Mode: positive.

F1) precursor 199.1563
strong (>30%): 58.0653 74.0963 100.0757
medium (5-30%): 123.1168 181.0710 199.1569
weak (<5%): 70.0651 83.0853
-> Fragments with one fitting formula: 123.1168 C9H15+, 100.0757 C5H10NO+, 74.0963 C4H12N+, 58.0653 C3H8N+. No formula scored well. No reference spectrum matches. Retention 8.2 min.

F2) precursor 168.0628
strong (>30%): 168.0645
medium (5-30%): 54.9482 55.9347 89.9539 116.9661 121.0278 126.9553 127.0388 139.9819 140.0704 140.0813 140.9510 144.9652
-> No formula scored well. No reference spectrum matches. Retention 8.3 min.

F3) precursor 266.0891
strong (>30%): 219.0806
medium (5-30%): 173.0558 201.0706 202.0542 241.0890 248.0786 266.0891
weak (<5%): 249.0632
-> Neutral losses: H2O to 248.0786. Fragments with one fitting formula: 173.0558 C6H9N2O4+. No formula scored well. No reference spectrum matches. Retention 8.4 min.

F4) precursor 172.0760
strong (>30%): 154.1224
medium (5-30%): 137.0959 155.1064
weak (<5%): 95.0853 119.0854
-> No formula scored well. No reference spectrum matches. Retention 8.4 min.

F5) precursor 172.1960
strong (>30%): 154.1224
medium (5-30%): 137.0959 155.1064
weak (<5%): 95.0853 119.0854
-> No formula scored well. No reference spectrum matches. Retention 8.4 min.

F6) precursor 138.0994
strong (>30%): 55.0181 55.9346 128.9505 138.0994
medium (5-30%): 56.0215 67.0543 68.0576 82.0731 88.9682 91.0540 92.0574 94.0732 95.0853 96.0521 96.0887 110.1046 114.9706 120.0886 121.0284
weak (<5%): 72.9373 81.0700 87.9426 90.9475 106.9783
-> Neutral losses: H2O to 120.0886, CO to 110.1046, C2H2O to 96.0887, C2H6O to 92.0574. No formula scored well. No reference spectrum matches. Retention 8.4 min.

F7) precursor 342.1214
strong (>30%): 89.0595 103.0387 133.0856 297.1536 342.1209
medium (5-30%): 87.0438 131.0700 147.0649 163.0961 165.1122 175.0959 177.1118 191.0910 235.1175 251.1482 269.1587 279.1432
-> Fragments with one fitting formula: 165.1122 C7H17O4+, 147.0649 C6H11O4+, 133.0856 C6H13O3+, 131.0700 C6H11O3+, 103.0387 C4H7O3+, 89.0595 C4H9O2+, 87.0438 C4H7O2+. Possible markers: 133.0856 (polyethylene glycol unit), 89.0595 (polyethylene glycol unit). No formula scored well. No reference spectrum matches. Retention 8.5 min.

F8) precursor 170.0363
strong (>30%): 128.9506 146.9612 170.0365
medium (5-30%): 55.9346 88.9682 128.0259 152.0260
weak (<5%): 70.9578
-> Ion formula probably C8H9ClNO+. Much of the strong signal is not assigned to this ion. Retention 8.6 min.

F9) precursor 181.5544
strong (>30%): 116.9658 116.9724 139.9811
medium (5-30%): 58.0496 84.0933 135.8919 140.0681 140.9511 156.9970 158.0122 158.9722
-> Reads as inorganic or metal-containing ion. Retention 9.3 min.

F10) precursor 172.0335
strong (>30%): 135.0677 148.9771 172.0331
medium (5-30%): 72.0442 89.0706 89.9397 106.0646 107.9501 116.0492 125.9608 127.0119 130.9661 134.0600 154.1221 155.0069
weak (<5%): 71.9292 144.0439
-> Neutral losses: NH3 to 155.0069, CH3NO to 127.0119. Fragments with one fitting formula: 72.0442 C3H6NO+. No formula scored well. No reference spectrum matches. Retention 9.6 min.

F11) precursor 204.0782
strong (>30%): 186.0677 [C9H13ClNO+] 204.0786 [C9H15ClNO2+ precursor]
medium (5-30%): 60.0446 [C2H6NO+] 93.0697 [C7H9+] 107.0855 [C8H11+] 135.0802 [C9H11O+] 139.9820 144.0447 144.0572 [C7H11ClN+]
weak (<5%): 65.9118 94.0054 [C2H5ClNO+] 95.0853 [C7H11+] 110.0432 114.0550 [C5H8NO2+] 118.0039 127.0304 [C7H8Cl+] 138.0551 153.0911 [C9H13O2+] 172.0390 195.9485
-> Ion formula probably C9H15ClNO2+. Retention 9.6 min.

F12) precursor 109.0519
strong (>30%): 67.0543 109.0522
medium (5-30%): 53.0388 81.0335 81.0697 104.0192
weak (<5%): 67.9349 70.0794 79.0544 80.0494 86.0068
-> Fragments with one fitting formula: 81.0335 C5H5O+, 80.0494 C5H6N+, 79.0544 C6H7+, 67.0543 C5H7+, 53.0388 C4H5+. No formula scored well. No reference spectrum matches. Retention 9.8 min.

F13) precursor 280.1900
strong (>30%): 107.0490 [C7H7O+] 280.1902 [C16H26NO3+ precursor]
medium (5-30%): 164.1068 [C10H14NO+] 177.0719 201.1266 [C14H17O+] 219.1375 [C14H19O2+] 235.0966 263.0812
-> Likely formula C16H25NO3 ([M+H]+, ion C16H26NO3+). Retention 9.9 min.
Chance of each structure for C16H25NO3 [M+H]+: C[N+](C)([O-])CC(c1ccc(O)cc1)C1(O)CCCCC1, p=35%; 4-[(4-pentoxyphenyl)methylamino]butanoic acid, CCCCCOc1ccc(CNCCCC(=O)O)cc1, p=8%; 4-methyl-2-[(4-propoxyphenyl)methylamino]pentanoic acid, CCCOc1ccc(CNC(CC(C)C)C(=O)O)cc1, p=4%; other, p=53%

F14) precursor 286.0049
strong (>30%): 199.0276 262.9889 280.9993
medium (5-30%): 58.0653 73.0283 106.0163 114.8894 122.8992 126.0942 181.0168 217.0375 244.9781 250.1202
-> Fragments with one fitting formula: 73.0283 C3H5O2+, 58.0653 C3H8N+. No formula scored well. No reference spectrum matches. Retention 10.1 min.

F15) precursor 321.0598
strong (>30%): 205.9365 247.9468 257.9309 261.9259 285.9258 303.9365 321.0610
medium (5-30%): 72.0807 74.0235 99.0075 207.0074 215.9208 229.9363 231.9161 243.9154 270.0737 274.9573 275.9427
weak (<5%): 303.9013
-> Reads as inorganic or metal-containing ion. Retention 10.4 min.

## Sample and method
Sample origin: Homo sapiens
Material: serum
Method: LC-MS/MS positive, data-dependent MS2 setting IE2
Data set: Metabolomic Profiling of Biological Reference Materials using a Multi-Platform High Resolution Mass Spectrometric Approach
